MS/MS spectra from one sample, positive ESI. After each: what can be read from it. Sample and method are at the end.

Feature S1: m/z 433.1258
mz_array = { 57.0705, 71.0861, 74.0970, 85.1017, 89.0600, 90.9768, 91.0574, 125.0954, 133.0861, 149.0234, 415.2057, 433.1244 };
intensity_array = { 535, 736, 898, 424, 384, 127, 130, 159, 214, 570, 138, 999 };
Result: Ion formula probably C23H22NaO7+. Another ion of the same compound would help confirm this. tR 9.2 min.
Fragment ions: m/z 57.0705 C4H9+; m/z 71.0861 C5H11+; m/z 85.1017 C6H13+; m/z 89.0600 C4H9O2+; m/z 125.0954 C8H13O+; m/z 133.0861 C6H13O3+; m/z 149.0234 C8H5O3+; m/z 433.1244 C23H22NaO7+ (precursor)

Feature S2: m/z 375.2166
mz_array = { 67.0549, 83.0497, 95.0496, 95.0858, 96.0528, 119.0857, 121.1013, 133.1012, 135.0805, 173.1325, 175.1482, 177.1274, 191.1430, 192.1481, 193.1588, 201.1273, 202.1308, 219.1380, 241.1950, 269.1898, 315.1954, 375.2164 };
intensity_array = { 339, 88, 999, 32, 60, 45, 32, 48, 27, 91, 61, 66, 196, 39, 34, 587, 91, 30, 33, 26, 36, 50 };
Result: Likely Forskolin, C=CC1(C)CC(=O)C2(O)C(C)(O1)C(OC(C)=O)C(O)C1C(C)(C)CCC(O)C12C or a close isomer (C22H34O7, [M+H-2H2O]+). Likely class: Prenol lipids. tR 9.2 min.
Fragment ions: m/z 67.0549 C5H7+; m/z 83.0497 C5H7O+; m/z 95.0496 C6H7O+; m/z 119.0857 C9H11+; m/z 133.1012 C10H13+; m/z 173.1325 C13H17+; m/z 175.1482 C13H19+; m/z 177.1274 C12H17O+; m/z 191.1430 C13H19O+; m/z 201.1273 C14H17O+; m/z 375.2164 C22H31O5+ (precursor)
Candidates, with the chance of each: Forskolin, C=CC1(C)CC(=O)C2(O)C(C)(O1)C(OC(C)=O)C(O)C1C(C)(C)CCC(O)C12C as [M+H-2H2O]+, p=38%; C=CC1(C)CC(=O)C2(O)C(C)(O1)C(OC(C)=O)C=C1C(C)(C)CCC(O)C12C as [M+H-H2O]+, p=14%; Isoforskolin, C=CC1(C)CC(=O)C2(O)C(C)(O1)C(O)C(OC(C)=O)C1C(C)(C)CCC(O)C12C as [M+H-2H2O]+, p=11%; not listed, p=37%

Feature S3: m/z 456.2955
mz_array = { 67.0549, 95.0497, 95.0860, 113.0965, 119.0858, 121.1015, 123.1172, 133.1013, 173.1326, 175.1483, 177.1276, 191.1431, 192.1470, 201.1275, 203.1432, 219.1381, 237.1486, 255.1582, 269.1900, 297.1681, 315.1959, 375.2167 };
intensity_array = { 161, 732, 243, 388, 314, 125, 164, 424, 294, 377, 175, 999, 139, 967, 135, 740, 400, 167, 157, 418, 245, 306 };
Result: [M+NH4]+ of C24H38O7; a weak lead is C=CC1(C)CC(=O)C2(O)C(C)(O1)C(OC(=O)CCC)C(O)C1C(C)(C)CCC(O)C12C or something close to it. Likely class: Prenol lipids. tR 9.2 min.
Fragment ions: m/z 67.0549 C5H7+; m/z 95.0497 C6H7O+; m/z 95.0860 C7H11+; m/z 113.0965 C7H13O+; m/z 119.0858 C9H11+; m/z 121.1015 C9H13+; m/z 123.1172 C9H15+; m/z 133.1013 C10H13+; m/z 173.1326 C13H17+; m/z 175.1483 C13H19+; m/z 177.1276 C12H17O+; m/z 191.1431 C13H19O+; m/z 201.1275 C14H17O+; m/z 203.1432 C14H19O+; m/z 219.1381 C14H19O2+; m/z 237.1486 C14H21O3+; m/z 375.2167 C22H31O5+ (loss of C2H11NO2)

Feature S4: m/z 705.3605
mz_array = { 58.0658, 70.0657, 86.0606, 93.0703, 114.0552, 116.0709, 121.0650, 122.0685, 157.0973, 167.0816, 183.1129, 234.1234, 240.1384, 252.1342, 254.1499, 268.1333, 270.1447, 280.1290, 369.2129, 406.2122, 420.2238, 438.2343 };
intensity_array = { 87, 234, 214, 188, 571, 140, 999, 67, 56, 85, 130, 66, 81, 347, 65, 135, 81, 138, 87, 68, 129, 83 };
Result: [M+H]+ of C37H48N6O8; a weak lead is Antibiotic A-54556B, CC=CC=CC=CC(=O)NC(Cc1ccccc1)C(=O)NC1COC(=O)C2CCCN2C(=O)C(C)NC(=O)C(C)N(C)C(=O)C2CCCN2C1=O or something close to it. Likely class: Peptidomimetics. tR 9.2 min.
Fragment ions: m/z 58.0658 C3H8N+; m/z 70.0657 C4H8N+; m/z 86.0606 C4H8NO+; m/z 93.0703 C7H9+; m/z 114.0552 C5H8NO2+; m/z 116.0709 C5H10NO2+; m/z 121.0650 C8H9O+; m/z 157.0973 C7H13N2O2+; m/z 167.0816 C8H11N2O2+; m/z 183.1129 C9H15N2O2+; m/z 234.1234 C12H16N3O2+; m/z 240.1384 C16H18NO+; m/z 252.1342 C12H18N3O3+; m/z 254.1499 C12H20N3O3+; m/z 268.1333 C17H18NO2+; m/z 270.1447 C12H20N3O4+; m/z 280.1290 C13H18N3O4+; m/z 369.2129 C17H29N4O5+; m/z 420.2238 C20H30N5O5+; m/z 438.2343 C20H32N5O6+
Candidates for C37H48N6O8 [M+H]+, with the chance of each: Antibiotic A-54556B, CC=CC=CC=CC(=O)NC(Cc1ccccc1)C(=O)NC1COC(=O)C2CCCN2C(=O)C(C)NC(=O)C(C)N(C)C(=O)C2CCCN2C1=O, p=70%; not listed, p=30%

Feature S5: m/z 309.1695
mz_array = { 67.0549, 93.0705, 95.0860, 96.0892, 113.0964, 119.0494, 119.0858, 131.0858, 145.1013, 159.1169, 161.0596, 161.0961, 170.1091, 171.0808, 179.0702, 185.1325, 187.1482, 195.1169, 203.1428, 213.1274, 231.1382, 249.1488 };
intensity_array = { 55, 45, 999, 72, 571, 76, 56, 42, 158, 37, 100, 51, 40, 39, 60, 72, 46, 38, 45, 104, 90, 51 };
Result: Ion C17H25O5+, likely [M+H]+ of C17H24O5; structure open. tR 9.2 min.
Fragment ions: m/z 67.0549 C5H7+; m/z 93.0705 C7H9+; m/z 95.0860 C7H11+; m/z 113.0964 C7H13O+; m/z 119.0494 C8H7O+; m/z 119.0858 C9H11+; m/z 131.0858 C10H11+; m/z 145.1013 C11H13+; m/z 161.0596 C10H9O2+; m/z 161.0961 C11H13O+; m/z 179.0702 C10H11O3+; m/z 185.1325 C14H17+; m/z 187.1482 C14H19+; m/z 203.1428 C14H19O+; m/z 213.1274 C15H17O+ (loss of C2H8O4); m/z 231.1382 C15H19O2+ (loss of C2H6O3); m/z 249.1488 C15H21O3+ (loss of C2H4O2)

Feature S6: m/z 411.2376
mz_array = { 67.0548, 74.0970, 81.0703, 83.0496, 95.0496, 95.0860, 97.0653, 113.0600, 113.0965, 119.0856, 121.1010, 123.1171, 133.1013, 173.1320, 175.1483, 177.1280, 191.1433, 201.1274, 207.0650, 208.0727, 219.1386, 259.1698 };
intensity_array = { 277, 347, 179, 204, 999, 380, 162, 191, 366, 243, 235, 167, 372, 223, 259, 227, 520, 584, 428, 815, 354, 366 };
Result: Likely Forskolin, C=CC1(C)CC(=O)C2(O)C(C)(O1)C(OC(C)=O)C(O)C1C(C)(C)CCC(O)C12C or a close isomer (C22H34O7, [M+H]+). Likely class: Prenol lipids. tR 9.2 min.
Fragment ions: m/z 67.0548 C5H7+; m/z 81.0703 C6H9+; m/z 83.0496 C5H7O+; m/z 95.0496 C6H7O+; m/z 95.0860 C7H11+; m/z 97.0653 C6H9O+; m/z 113.0600 C6H9O2+; m/z 113.0965 C7H13O+; m/z 119.0856 C9H11+; m/z 121.1010 C9H13+; m/z 123.1171 C9H15+; m/z 133.1013 C10H13+; m/z 173.1320 C13H17+; m/z 175.1483 C13H19+; m/z 177.1280 C12H17O+; m/z 191.1433 C13H19O+; m/z 201.1274 C14H17O+; m/z 207.0650 C11H11O4+; m/z 208.0727 C11H12O4+•; m/z 219.1386 C14H19O2+; m/z 259.1698 C17H23O2+
Candidates for C22H34O7 [M+H]+, with the chance of each: Forskolin, C=CC1(C)CC(=O)C2(O)C(C)(O1)C(OC(C)=O)C(O)C1C(C)(C)CCC(O)C12C, p=18%; Isoforskolin, C=CC1(C)CC(=O)C2(O)C(C)(O1)C(O)C(OC(C)=O)C1C(C)(C)CCC(O)C12C, p=15%; C=CC1(C)CC(=O)C2(O)C3(C)C(O)CCC(C)(C)C3C(O)C(O)(C(C)=O)C2(C)O1, p=9%; C=CC1(C)CC(=O)C2(O1)C(C)(O)C(OC(C)=O)C(O)C1C(C)(C)CCC(O)C12C, p=4%; not listed, p=54%

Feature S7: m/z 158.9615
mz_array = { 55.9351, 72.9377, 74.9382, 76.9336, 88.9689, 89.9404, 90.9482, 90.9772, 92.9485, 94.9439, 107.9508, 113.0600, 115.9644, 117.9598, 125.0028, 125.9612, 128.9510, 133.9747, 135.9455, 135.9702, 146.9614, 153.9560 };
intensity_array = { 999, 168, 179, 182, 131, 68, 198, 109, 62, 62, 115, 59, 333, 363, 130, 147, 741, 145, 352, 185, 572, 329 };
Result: Reads as inorganic or metal-containing ion. tR 9.2 min.

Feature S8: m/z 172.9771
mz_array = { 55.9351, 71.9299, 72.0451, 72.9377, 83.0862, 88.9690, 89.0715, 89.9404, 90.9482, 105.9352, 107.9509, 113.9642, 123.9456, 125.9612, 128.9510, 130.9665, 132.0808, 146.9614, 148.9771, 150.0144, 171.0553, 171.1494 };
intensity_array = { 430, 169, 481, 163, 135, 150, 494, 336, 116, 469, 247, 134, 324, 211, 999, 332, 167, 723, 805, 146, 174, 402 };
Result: Reads as inorganic or metal-containing ion. tR 9.3 min.

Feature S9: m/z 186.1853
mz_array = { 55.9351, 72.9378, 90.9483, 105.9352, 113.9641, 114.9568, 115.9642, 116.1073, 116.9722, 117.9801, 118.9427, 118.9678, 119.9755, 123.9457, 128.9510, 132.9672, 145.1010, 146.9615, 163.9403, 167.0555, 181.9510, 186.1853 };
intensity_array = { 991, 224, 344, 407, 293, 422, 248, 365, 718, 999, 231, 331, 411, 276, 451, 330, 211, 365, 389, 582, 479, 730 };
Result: Ion C11H24NO+, likely [M+H]+ of C11H23NO; structure open. Some main peaks are unassigned, so the spectrum may be mixed. tR 9.3 min.

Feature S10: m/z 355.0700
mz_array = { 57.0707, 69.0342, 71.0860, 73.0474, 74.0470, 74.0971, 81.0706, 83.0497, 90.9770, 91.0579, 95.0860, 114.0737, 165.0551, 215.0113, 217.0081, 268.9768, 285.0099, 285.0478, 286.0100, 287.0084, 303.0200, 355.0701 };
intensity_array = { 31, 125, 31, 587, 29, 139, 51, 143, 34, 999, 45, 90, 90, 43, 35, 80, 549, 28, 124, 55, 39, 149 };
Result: Reads as siloxane background ion. tR 9.3 min.

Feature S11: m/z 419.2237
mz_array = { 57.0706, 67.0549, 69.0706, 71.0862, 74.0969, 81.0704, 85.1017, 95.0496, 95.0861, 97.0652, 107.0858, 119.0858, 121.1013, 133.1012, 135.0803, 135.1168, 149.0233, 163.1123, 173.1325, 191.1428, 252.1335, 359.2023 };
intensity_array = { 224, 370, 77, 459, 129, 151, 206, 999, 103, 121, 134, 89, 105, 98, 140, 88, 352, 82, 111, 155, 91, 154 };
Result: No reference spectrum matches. No formula scored well. Neutral losses: C2H4O2 to 359.2023. Small ions: 173.1325 C13H17+, 163.1123 C11H15O+, 149.0233 C8H5O3+, 135.1168 C10H15+, 135.0803 C9H11O+, 133.1012 C10H13+, 121.1013 C9H13+, 119.0858 C9H11+, 107.0858 C8H11+, 97.0652 C6H9O+, 95.0861 C7H11+, 95.0496 C6H7O+, 85.1017 C6H13+, 81.0704 C6H9+, 74.0969 C4H12N+. tR 9.3 min.

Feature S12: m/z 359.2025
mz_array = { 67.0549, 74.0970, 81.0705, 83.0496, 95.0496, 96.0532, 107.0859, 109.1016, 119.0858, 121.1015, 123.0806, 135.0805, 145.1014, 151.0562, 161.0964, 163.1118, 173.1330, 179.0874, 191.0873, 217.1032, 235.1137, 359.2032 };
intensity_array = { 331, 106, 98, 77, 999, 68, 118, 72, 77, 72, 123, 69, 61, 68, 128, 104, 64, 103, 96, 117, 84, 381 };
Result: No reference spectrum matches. No formula scored well. Small ions: 173.1330 C13H17+, 163.1118 C11H15O+, 145.1014 C11H13+, 135.0805 C9H11O+, 123.0806 C8H11O+, 121.1015 C9H13+, 119.0858 C9H11+, 109.1016 C8H13+, 107.0859 C8H11+, 95.0496 C6H7O+, 83.0496 C5H7O+. tR 9.3 min.

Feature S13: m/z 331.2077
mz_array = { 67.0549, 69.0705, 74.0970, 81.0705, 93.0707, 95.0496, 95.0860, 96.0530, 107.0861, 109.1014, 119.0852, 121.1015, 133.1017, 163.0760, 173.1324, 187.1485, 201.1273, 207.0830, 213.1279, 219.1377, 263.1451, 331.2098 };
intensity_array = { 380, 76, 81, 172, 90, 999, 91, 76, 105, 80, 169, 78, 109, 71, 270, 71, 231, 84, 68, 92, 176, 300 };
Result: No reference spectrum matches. No formula scored well. Neutral losses: C5H8 to 263.1451. Small ions: 173.1324 C13H17+, 133.1017 C10H13+, 121.1015 C9H13+, 109.1014 C8H13+, 107.0861 C8H11+, 95.0860 C7H11+, 95.0496 C6H7O+, 74.0970 C4H12N+. tR 9.3 min.

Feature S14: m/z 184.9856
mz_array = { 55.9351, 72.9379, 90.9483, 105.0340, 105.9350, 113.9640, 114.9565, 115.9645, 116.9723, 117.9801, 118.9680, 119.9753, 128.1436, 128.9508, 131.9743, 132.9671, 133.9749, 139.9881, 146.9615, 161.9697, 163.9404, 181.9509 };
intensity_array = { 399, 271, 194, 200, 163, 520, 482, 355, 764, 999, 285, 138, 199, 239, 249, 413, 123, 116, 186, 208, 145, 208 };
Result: Reads as inorganic or metal-containing ion. tR 9.3 min.

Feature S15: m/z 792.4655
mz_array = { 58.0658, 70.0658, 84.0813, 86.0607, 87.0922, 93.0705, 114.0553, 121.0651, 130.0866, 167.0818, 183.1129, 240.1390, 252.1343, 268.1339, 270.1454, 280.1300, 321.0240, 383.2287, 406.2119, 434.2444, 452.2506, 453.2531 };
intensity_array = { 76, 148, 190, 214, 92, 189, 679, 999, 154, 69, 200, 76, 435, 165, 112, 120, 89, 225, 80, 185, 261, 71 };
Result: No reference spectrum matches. No formula scored well. Small ions: 167.0818 C8H11N2O2+, 130.0866 C6H12NO2+, 121.0651 C8H9O+, 114.0553 C5H8NO2+, 93.0705 C7H9+, 87.0922 C4H11N2+, 84.0813 C5H10N+. tR 9.3 min.

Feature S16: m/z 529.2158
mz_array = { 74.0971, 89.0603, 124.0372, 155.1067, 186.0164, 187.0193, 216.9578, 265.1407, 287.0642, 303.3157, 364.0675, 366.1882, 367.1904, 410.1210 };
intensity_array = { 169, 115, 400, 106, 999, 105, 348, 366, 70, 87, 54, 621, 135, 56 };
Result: [M+Na]+ of C25H34N2O9; a weak lead is Antimycin A4a, CCCCC1C(=O)OC(C)C(NC(=O)c2cccc(NC=O)c2O)C(=O)OC(C)C1OC(=O)C(C)C or something close to it. Likely class: Benzene and substituted derivatives. tR 9.3 min.
Fragment ions: m/z 74.0971 C4H12N+; m/z 89.0603 C4H9O2+; m/z 124.0372 C4H7NNaO2+; m/z 155.1067 C9H15O2+; m/z 186.0164 C8H5NNaO3+; m/z 287.0642 C12H12N2NaO5+; m/z 364.0675 C16H14NO9+; m/z 366.1882 C17H29NNaO6+; m/z 410.1210 C20H21NNaO7+
Candidates for C25H34N2O9 [M+Na]+, with the chance of each: Antimycin A4a, CCCCC1C(=O)OC(C)C(NC(=O)c2cccc(NC=O)c2O)C(=O)OC(C)C1OC(=O)C(C)C, p=18%; Antimycin A4, CCCCC1C(=O)OC(C)C(NC(=O)c2cccc(NC=O)c2O)C(=O)OC(C)C1OC(=O)CCC, p=18%; CCCCC1C(=O)OC(C)C(NC(=O)c2cccc(NC=O)c2O)C(=O)OCC1OC(=O)CC(C)C, p=3%; not listed, p=61%

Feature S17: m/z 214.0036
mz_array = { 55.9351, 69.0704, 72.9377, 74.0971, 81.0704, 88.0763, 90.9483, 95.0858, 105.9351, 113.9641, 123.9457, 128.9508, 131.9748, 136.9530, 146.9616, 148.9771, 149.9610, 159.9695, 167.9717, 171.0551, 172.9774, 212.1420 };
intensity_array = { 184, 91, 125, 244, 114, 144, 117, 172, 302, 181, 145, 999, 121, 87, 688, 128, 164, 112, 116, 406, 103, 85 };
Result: Reads as inorganic or metal-containing ion. tR 9.3 min.

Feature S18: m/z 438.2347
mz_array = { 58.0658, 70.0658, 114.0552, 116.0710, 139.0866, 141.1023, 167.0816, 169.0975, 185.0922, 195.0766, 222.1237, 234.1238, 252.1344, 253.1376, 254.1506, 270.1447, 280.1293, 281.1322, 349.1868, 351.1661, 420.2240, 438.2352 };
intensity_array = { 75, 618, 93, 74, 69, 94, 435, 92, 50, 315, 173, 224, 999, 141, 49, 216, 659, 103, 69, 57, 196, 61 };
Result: Ion C20H32N5O6+, likely [M+H]+ of C20H31N5O6; structure open. tR 9.4 min.
Fragment ions: m/z 58.0658 C3H8N+; m/z 70.0658 C4H8N+; m/z 114.0552 C5H8NO2+; m/z 116.0710 C5H10NO2+; m/z 139.0866 C7H11N2O+; m/z 141.1023 C7H13N2O+; m/z 167.0816 C8H11N2O2+; m/z 169.0975 C8H13N2O2+; m/z 185.0922 C8H13N2O3+; m/z 195.0766 C9H11N2O3+; m/z 222.1237 C11H16N3O2+; m/z 234.1238 C12H16N3O2+; m/z 252.1344 C12H18N3O3+; m/z 254.1506 C12H20N3O3+; m/z 270.1447 C12H20N3O4+; m/z 280.1293 C13H18N3O4+; m/z 349.1868 C17H25N4O4+ (loss of C3H7NO2); m/z 351.1661 C16H23N4O5+ (loss of C4H9NO); m/z 420.2240 C20H30N5O5+ (loss of H2O); m/z 438.2352 C20H32N5O6+ (precursor)
Candidates for C20H31N5O6 [M+H]+, with the chance of each: CC1NC(=O)C(C)N(C)C(=O)C2CCCN2C(=O)C(N)COC(=O)C2CCCN2C1=O, p=23%; not listed, p=77%

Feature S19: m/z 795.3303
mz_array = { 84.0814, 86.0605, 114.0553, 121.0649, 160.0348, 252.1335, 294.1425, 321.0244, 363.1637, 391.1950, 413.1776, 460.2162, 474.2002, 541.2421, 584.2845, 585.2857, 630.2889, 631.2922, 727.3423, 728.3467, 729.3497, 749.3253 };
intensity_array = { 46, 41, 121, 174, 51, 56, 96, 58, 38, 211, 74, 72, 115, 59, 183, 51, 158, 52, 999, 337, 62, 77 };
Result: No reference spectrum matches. No formula scored well. Small ions: 121.0649 C8H9O+, 114.0553 C5H8NO2+. tR 9.4 min.

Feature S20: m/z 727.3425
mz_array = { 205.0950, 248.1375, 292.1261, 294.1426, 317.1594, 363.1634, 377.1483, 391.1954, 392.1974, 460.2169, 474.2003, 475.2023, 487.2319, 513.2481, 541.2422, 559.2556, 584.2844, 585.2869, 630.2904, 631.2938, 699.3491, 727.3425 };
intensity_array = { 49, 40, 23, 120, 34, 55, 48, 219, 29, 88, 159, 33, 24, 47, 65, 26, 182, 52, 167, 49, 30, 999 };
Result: [M+Na]+ of C37H48N6O8; a weak lead is Antibiotic A-54556B, CC=CC=CC=CC(=O)NC(Cc1ccccc1)C(=O)NC1COC(=O)C2CCCN2C(=O)C(C)NC(=O)C(C)N(C)C(=O)C2CCCN2C1=O or something close to it. Likely class: Peptidomimetics. tR 9.4 min.
Fragment ions: m/z 205.0950 C9H14N2NaO2+; m/z 248.1375 C11H19N3NaO2+; m/z 292.1261 C9H18N5O6+; m/z 294.1426 C12H21N3NaO4+; m/z 391.1954 C17H28N4NaO5+; m/z 460.2169 C20H31N5NaO6+; m/z 559.2556 C31H35N4O6+; m/z 584.2844 C31H39N5NaO5+; m/z 630.2904 C32H41N5NaO7+ (loss of C5H7NO); m/z 699.3491 C36H48N6NaO7+ (loss of CO); m/z 727.3425 C37H48N6NaO8+ (precursor)
Candidates for C37H48N6O8 [M+Na]+, with the chance of each: Antibiotic A-54556B, CC=CC=CC=CC(=O)NC(Cc1ccccc1)C(=O)NC1COC(=O)C2CCCN2C(=O)C(C)NC(=O)C(C)N(C)C(=O)C2CCCN2C1=O, p=62%; not listed, p=38%

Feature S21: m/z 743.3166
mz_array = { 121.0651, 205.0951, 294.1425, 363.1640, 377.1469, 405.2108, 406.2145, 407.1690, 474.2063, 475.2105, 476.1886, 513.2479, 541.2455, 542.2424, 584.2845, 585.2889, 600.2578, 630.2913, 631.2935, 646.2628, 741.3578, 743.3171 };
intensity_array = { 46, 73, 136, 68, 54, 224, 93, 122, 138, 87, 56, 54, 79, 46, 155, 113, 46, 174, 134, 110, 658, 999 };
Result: Ion formula probably C37H48KN6O8+. Another ion of the same compound would help confirm this. tR 9.4 min.
Fragment ions: m/z 121.0651 C8H9O+; m/z 363.1640 C12H28KN4O6+; m/z 542.2424 C30H37KN3O4+; m/z 584.2845 C28H43KN5O6+; m/z 585.2889 C35H40KN5O+•; m/z 600.2578 C31H39KN5O5+; m/z 631.2935 C36H42KN5O3+•; m/z 646.2628 C32H41KN5O7+ (loss of C5H7NO); m/z 743.3171 C37H48KN6O8+ (precursor)

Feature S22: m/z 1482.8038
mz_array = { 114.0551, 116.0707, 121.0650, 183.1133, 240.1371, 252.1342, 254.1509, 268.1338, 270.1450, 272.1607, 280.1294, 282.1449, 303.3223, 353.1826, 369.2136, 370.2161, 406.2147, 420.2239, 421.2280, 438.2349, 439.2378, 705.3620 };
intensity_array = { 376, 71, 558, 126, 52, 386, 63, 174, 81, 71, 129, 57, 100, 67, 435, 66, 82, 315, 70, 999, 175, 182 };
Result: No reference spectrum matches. No formula scored well. Small ions: 121.0650 C8H9O+, 116.0707 C5H10NO2+, 114.0551 C5H8NO2+. tR 9.4 min.

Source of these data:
Instrument: Q Exactive HF
Preparation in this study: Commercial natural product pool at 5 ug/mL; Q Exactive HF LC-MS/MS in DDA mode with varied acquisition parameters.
Dose: 5 ug/mL
Material: commercial natural products pool
Method: DDA, isolation window setting 4
Project: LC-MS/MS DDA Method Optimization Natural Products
